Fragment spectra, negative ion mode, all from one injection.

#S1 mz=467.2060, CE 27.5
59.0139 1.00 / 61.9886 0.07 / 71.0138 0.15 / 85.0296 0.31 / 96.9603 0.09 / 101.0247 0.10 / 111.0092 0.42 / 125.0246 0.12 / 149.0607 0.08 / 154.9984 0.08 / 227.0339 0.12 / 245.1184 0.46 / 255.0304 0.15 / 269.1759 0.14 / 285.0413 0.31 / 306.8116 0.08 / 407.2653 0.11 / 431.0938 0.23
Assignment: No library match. Tentative formulas, best first: C19H35N2O9S- (score 0.47, explains 81%). By mass alone: 125.0246 C6H5O3-, 111.0092 C5H3O3-, 101.0247 C4H5O3-, 85.0296 C4H5O2-, 71.0138 C3H3O2-, 59.0139 C2H3O2-.

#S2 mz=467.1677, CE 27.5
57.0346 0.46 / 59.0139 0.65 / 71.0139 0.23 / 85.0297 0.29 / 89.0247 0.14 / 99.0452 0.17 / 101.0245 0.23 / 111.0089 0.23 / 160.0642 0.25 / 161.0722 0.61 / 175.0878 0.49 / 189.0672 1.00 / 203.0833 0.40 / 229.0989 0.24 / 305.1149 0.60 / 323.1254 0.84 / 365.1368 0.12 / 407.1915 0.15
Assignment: Best ion formula, uncertain: C21H27N2O10-. Estimated probability 0.63.
Peaks: m/z 365.1368 C17H21N2O7-; m/z 323.1254 C15H19N2O6-; m/z 305.1149 C15H17N2O5-; m/z 229.0989 C13H13N2O2-; m/z 203.0833 C11H11N2O2-; m/z 189.0672 C10H9N2O2-; m/z 175.0878 C10H11N2O-; m/z 161.0722 C9H9N2O-; m/z 160.0642 C9H8N2O-•; m/z 111.0089 C5H3O3-; m/z 101.0245 C4H5O3-; m/z 99.0452 C5H7O2-; m/z 89.0247 C3H5O3-; m/z 85.0297 C4H5O2-; m/z 71.0139 C3H3O2-; m/z 59.0139 C2H3O2-; m/z 57.0346 C3H5O-

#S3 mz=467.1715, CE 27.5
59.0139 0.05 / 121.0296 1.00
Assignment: Likely formula C26H28O8 ([M-H]-, ion C26H27O8-). Estimated probability 0.75.
Peaks: m/z 121.0296 C7H5O2-; m/z 59.0139 C2H3O2-

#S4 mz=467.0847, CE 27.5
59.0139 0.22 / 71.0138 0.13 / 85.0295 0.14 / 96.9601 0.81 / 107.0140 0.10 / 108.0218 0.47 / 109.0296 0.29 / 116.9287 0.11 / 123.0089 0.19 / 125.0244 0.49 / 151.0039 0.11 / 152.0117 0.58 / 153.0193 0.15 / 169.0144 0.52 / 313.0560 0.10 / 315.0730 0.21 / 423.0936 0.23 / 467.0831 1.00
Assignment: Likely formula C20H20O13 ([M-H]-, ion C20H19O13-). Estimated probability 0.96.
Peaks: m/z 467.0831 C20H19O13- precursor; m/z 423.0936 C19H19O11- loss of CO2; m/z 315.0730 C13H15O9-; m/z 313.0560 C13H13O9-; m/z 169.0144 C7H5O5-; m/z 153.0193 C7H5O4-; m/z 152.0117 C7H4O4-•; m/z 125.0244 C6H5O3-; m/z 109.0296 C6H5O2-; m/z 108.0218 C6H4O2-•; m/z 85.0295 C4H5O2-; m/z 71.0138 C3H3O2-; m/z 59.0139 C2H3O2-

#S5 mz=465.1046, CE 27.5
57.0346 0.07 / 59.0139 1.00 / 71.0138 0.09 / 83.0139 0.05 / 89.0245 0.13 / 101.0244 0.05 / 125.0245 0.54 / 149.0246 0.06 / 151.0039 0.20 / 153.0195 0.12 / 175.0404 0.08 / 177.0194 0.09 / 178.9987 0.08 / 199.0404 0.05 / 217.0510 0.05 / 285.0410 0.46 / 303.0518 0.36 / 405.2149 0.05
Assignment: [M-H]- of C21H22O12; probably Taxifolin 7-glucoside, O=C1c2c(O)cc(OC3OC(CO)C(O)C(O)C3O)cc2OC(c2ccc(O)c(O)c2)C1O or a near isomer. Class: Flavonoids. Estimated probability 0.85.
Peaks: m/z 303.0518 C15H11O7-; m/z 285.0410 C15H9O6-; m/z 217.0510 C12H9O4-; m/z 199.0404 C12H7O3-; m/z 177.0194 C9H5O4-; m/z 175.0404 C10H7O3-; m/z 153.0195 C7H5O4-; m/z 149.0246 C8H5O3-; m/z 125.0245 C6H5O3-; m/z 101.0244 C4H5O3-; m/z 89.0245 C3H5O3-; m/z 83.0139 C4H3O2-; m/z 71.0138 C3H3O2-; m/z 59.0139 C2H3O2-; m/z 57.0346 C3H5O-

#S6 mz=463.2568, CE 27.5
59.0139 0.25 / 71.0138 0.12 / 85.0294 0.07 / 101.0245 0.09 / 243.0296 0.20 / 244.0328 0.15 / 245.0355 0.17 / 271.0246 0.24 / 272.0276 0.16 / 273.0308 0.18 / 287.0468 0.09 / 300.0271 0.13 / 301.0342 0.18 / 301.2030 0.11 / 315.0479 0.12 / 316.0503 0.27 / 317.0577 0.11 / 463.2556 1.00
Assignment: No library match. Formula: undetermined. Neutral losses: C6H10O5 to 301.2030. By mass alone: 101.0245 C4H5O3-, 85.0294 C4H5O2-, 71.0138 C3H3O2-, 59.0139 C2H3O2-.

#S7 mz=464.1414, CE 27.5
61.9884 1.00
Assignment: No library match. Tentative formulas, best first: C21H27N3O5PS- (score 0.10, explains 94%).

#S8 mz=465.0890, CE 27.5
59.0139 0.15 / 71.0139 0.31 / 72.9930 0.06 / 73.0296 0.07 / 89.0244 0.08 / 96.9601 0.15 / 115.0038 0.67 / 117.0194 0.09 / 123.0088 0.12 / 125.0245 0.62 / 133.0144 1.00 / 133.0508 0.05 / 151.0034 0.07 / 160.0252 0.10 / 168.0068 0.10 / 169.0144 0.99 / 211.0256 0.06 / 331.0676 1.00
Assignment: Best ion formula, uncertain: C17H21O15-. Estimated probability 0.77.
Peaks: m/z 331.0676 C13H15O10-; m/z 211.0256 C9H7O6-; m/z 169.0144 C7H5O5-; m/z 133.0508 C5H9O4-; m/z 133.0144 C4H5O5-; m/z 125.0245 C6H5O3-; m/z 117.0194 C4H5O4-; m/z 115.0038 C4H3O4-; m/z 89.0244 C3H5O3-; m/z 73.0296 C3H5O2-; m/z 72.9930 C2HO3-; m/z 71.0139 C3H3O2-; m/z 59.0139 C2H3O2-

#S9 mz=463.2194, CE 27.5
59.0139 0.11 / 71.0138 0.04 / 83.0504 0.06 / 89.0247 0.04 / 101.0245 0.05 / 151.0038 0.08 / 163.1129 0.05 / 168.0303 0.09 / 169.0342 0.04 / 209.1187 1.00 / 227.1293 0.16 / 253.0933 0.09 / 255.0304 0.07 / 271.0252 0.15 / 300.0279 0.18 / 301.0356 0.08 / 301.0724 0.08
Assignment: Likely formula C21H36O11 ([M-H]-, ion C21H35O11-). Estimated probability 0.85.
Peaks: m/z 253.0933 C9H17O8-; m/z 227.1293 C12H19O4-; m/z 209.1187 C12H17O3-; m/z 163.1129 C11H15O-; m/z 101.0245 C4H5O3-; m/z 89.0247 C3H5O3-; m/z 83.0504 C5H7O-; m/z 71.0138 C3H3O2-; m/z 59.0139 C2H3O2-

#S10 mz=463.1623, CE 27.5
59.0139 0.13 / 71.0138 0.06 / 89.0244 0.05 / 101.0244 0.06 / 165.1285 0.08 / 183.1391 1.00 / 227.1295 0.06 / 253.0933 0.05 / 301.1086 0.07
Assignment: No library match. Tentative formulas, best first: C24H23N4O6- (score 0.41, explains 100%); C23H27O10- (score 0.38, explains 100%). By mass alone: 165.1285 C11H17O-, 101.0244 C4H5O3-, 71.0138 C3H3O2-, 59.0139 C2H3O2-.

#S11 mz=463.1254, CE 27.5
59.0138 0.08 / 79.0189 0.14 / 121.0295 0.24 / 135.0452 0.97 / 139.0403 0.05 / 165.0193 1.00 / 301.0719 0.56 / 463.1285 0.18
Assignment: Tentatively COc1cc(O)c2c(c1)OC(c1ccc(O)c(OC3OC(CO)C(O)C(O)C3O)c1)CC2=O or a related isomer (C22H24O11, [M-H]-). Class: Flavonoids. Estimated probability 0.52.
Peaks: m/z 463.1285 C22H23O11- precursor; m/z 301.0719 C16H13O6-; m/z 165.0193 C8H5O4-; m/z 139.0403 C7H7O3-; m/z 135.0452 C8H7O2-; m/z 121.0295 C7H5O2-; m/z 79.0189 C5H3O-; m/z 59.0138 C2H3O2-

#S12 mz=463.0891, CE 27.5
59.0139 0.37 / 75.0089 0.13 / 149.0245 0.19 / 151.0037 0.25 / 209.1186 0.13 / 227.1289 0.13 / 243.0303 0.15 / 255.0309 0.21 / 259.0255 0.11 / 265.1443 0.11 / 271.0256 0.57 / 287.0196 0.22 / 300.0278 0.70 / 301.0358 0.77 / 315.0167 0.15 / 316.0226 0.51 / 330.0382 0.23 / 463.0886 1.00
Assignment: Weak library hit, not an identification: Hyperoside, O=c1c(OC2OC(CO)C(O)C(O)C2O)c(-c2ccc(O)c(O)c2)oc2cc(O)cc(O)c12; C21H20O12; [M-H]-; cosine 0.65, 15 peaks. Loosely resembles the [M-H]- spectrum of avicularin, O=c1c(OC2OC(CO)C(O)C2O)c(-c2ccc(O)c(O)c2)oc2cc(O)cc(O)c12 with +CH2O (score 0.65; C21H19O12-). Tentative formulas, best first: C21H19O12- (score 0.80, explains 92%); C22H23O7S2- (score 0.16, explains 100%). Assuming C21H19O12-: assigned ions: 301.0358 C15H9O7-, 259.0255 C13H7O6-, 243.0303 C13H7O5-, 149.0245 C8H5O3-, 75.0089 C2H3O3-, 59.0139 C2H3O2-. Neutral losses: C6H10O5 to 301.0358.

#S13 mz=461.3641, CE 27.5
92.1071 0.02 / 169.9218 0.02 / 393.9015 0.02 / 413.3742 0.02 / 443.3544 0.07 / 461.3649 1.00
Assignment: Ion formula C29H49O4-; adduct and structure open.

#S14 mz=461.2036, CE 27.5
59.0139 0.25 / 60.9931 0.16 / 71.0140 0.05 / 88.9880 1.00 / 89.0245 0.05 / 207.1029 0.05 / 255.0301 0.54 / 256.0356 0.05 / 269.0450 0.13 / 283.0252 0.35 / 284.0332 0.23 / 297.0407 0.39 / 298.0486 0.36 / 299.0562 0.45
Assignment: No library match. Tentative formulas, best first: C22H29N4O7- (score 0.21, explains 81%). By mass alone: 71.0140 C3H3O2-, 59.0139 C2H3O2-.

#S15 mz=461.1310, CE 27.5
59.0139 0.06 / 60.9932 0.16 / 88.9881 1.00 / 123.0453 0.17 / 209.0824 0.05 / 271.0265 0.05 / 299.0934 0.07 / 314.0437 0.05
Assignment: Best ion formula, uncertain: C19H25O13-. Estimated probability 0.78.
Peaks: m/z 299.0934 C17H15O5-; m/z 209.0824 C11H13O4-; m/z 123.0453 C7H7O2-; m/z 88.9881 C2HO4-; m/z 60.9932 CHO3-; m/z 59.0139 C2H3O2-

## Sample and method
Study organism: Cercis glabra
Instrument: Q Exactive
Study: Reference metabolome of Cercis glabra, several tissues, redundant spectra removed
